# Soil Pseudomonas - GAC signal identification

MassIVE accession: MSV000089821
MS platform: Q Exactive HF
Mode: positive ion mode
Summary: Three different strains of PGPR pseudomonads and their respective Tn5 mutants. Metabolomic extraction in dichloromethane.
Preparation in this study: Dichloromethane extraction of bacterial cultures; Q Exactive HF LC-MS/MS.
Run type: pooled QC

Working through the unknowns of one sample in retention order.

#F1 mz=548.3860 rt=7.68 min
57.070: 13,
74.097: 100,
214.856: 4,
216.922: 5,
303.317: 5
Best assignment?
Fragments with one fitting formula: 74.097 C4H12N+, 57.070 C4H9+. Ranked ion formulas (unconfirmed): C32H55NO4P+ (score 0.19, explains 79%).

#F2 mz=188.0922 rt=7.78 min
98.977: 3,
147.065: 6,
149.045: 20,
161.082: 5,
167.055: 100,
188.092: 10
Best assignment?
Reads as siloxane background ion. (p = 0.95)

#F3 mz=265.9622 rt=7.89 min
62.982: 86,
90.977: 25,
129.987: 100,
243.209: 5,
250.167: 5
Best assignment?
Reads as inorganic or metal-containing ion. (p = 0.80)

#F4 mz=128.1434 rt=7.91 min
55.055: 17 "C4H7+ loss of C4H11N",
57.070: 15 "C4H9+ loss of C4H9N",
58.029: 3,
58.066: 14 "C3H8N+ loss of C5H10",
59.061: 5,
70.066: 36 "C4H8N+ loss of C4H10",
72.081: 100 "C4H10N+ loss of C4H8",
84.081: 4 "C5H10N+ loss of C3H8",
85.076: 6,
86.060: 9,
86.097: 4,
100.087: 5,
111.092: 100,
128.143: 6 "precursor"
Identity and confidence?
Ion C8H18N+, likely [M+H]+ of C8H17N; structure open. (p = 0.92)

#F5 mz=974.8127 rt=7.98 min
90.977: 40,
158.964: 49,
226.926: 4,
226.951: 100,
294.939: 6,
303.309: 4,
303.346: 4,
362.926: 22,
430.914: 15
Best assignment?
Probably not a sample metabolite as such: salt cluster ion, C14H10O24F6Na13+. (p = 0.88)

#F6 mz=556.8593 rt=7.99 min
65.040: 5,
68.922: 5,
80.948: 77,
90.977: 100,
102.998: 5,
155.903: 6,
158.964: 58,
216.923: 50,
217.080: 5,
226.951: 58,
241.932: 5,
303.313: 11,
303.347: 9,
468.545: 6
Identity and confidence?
Reads as inorganic or metal-containing ion. (p = 0.80)

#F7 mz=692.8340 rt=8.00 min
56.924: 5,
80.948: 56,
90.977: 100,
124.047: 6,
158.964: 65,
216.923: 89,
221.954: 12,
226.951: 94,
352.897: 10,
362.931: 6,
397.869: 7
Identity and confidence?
Reads as inorganic or metal-containing ion. (p = 0.80)

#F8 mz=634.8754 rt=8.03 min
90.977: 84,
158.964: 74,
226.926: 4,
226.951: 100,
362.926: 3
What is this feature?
Reads as inorganic or metal-containing ion. (p = 0.80)

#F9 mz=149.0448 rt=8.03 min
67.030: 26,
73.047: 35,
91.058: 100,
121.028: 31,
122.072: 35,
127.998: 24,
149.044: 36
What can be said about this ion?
Fragments with one fitting formula: 67.030 C3H3N2+.

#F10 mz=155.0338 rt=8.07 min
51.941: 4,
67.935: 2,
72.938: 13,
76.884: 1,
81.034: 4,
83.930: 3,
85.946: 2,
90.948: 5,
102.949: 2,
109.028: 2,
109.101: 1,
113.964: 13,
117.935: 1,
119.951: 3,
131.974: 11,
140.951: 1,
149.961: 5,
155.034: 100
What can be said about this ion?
Ion C7H7O4+, likely [M+H]+ of C7H6O4; structure open.

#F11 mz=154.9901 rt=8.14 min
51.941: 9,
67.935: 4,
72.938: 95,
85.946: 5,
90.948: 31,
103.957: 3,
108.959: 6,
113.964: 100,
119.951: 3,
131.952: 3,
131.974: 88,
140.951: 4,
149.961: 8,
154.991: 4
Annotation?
Reads as inorganic or metal-containing ion. (p = 0.80)

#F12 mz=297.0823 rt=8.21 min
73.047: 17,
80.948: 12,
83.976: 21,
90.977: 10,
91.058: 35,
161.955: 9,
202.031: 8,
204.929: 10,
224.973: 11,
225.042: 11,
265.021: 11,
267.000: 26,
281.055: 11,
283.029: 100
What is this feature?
Probably not a sample metabolite as such: iron adduct ion, FeC10H25O4S+. (p = 0.68)

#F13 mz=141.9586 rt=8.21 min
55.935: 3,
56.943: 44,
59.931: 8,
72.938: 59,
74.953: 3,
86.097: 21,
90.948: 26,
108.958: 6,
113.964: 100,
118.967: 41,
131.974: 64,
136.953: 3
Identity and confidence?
Reads as inorganic or metal-containing ion. (p = 0.80)

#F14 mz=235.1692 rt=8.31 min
57.071: 42 "C4H9+",
59.075: 4,
59.993: 4,
172.929: 5,
179.106: 34 "C11H15O2+ loss of C4H8",
210.017: 5,
218.763: 5,
224.974: 5,
228.238: 5,
235.169: 100 "precursor"
What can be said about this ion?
Tentatively 3,5-Ditert-butyl-4-hydroxybenzaldehyde, CC(C)(C)c1cc(C=O)cc(C(C)(C)C)c1O (C15H22O2, [M+H]+). (p = 0.52).
Structure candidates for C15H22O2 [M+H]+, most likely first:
3,5-Ditert-butyl-4-hydroxybenzaldehyde, CC(C)(C)c1cc(C=O)cc(C(C)(C)C)c1O 0.52
3,5-Di-tert-butylsalicylaldehyde, CC(C)(C)c1cc(C=O)c(O)c(C(C)(C)C)c1 0.04
not listed 0.44

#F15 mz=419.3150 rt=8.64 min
57.070: 61 "C4H9+",
71.086: 100 "C5H11+",
85.102: 42 "C6H13+",
149.023: 95 "C8H5O3+",
229.864: 7,
242.985: 6,
303.337: 8
Annotation?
Ion C26H43O4+, likely [M+H]+ of C26H42O4; structure open. (p = 0.98).
Structure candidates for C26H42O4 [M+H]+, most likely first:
Diisononyl phthalate, CC(C)CCCCCCOC(=O)c1ccccc1C(=O)OCCCCCCC(C)C 0.30
Bis(3,5,5-trimethylhexyl) phthalate, CC(CCOC(=O)c1ccccc1C(=O)OCCC(C)CC(C)(C)C)CC(C)(C)C 0.05
bis(2,4-dimethylheptyl) benzene-1,2-dicarboxylate, CCCC(C)CC(C)COC(=O)c1ccccc1C(=O)OCC(C)CC(C)CCC 0.03
not listed 0.62

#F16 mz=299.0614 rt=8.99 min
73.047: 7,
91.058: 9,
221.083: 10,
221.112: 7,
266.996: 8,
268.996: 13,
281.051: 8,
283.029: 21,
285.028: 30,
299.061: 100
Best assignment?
Reads as metal adduct ion. (p = 0.52)

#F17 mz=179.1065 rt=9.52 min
59.050: 92 "C3H7O+",
95.061: 24,
119.086: 37 "C9H11+ loss of C2H4O2",
121.065: 14 "C8H9O+ loss of C3H6O",
133.064: 13 "C9H9O+ loss of C2H6O",
137.060: 8 "C8H9O2+ loss of C3H6",
137.082: 100,
161.096: 57 "C11H13O+ loss of H2O",
164.040: 14,
174.984: 14,
179.106: 18 "precursor"
Identity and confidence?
Ion C11H15O2+, likely [M+H]+ of C11H14O2; structure open. (p = 0.93).
Structure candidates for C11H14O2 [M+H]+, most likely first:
1-[4-(2-hydroxypropan-2-yl)phenyl]ethanone, CC(=O)c1ccc(C(C)(C)O)cc1 0.09
1-[3-(2-hydroxypropan-2-yl)phenyl]ethanone, CC(=O)c1cccc(C(C)(C)O)c1 0.03
not listed 0.88

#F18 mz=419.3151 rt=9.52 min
57.071: 46 "C4H9+",
59.894: 6,
71.086: 100 "C5H11+",
85.102: 49 "C6H13+",
149.023: 87 "C8H5O3+",
165.106: 6,
263.739: 7,
302.253: 7
What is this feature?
Ion C26H43O4+, likely [M+H]+ of C26H42O4; structure open. (p = 0.97).
Structure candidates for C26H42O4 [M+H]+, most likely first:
Diisononyl phthalate, CC(C)CCCCCCOC(=O)c1ccccc1C(=O)OCCCCCCC(C)C 0.30
Bis(3,5,5-trimethylhexyl) phthalate, CC(CCOC(=O)c1ccccc1C(=O)OCCC(C)CC(C)(C)C)CC(C)(C)C 0.05
bis(2,4-dimethylheptyl) benzene-1,2-dicarboxylate, CCCC(C)CC(C)COC(=O)c1ccccc1C(=O)OCC(C)CC(C)CCC 0.03
not listed 0.62

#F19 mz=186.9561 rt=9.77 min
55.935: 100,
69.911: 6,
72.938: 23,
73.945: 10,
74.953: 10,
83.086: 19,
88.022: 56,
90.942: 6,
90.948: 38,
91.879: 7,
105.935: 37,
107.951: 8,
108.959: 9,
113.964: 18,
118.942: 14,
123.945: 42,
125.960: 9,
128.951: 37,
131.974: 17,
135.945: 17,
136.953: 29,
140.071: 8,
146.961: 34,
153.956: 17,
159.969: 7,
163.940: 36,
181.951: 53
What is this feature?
Reads as inorganic or metal-containing ion. (p = 0.80)

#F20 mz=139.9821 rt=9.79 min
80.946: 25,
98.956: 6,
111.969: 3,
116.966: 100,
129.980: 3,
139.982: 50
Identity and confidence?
Reads as inorganic or metal-containing ion. (p = 0.80)

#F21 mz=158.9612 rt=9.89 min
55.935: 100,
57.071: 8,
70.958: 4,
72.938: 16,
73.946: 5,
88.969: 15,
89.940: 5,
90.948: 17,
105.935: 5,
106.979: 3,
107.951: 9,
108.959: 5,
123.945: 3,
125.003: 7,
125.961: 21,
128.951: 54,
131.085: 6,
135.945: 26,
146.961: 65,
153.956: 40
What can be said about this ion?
Reads as inorganic or metal-containing ion. (p = 0.80)
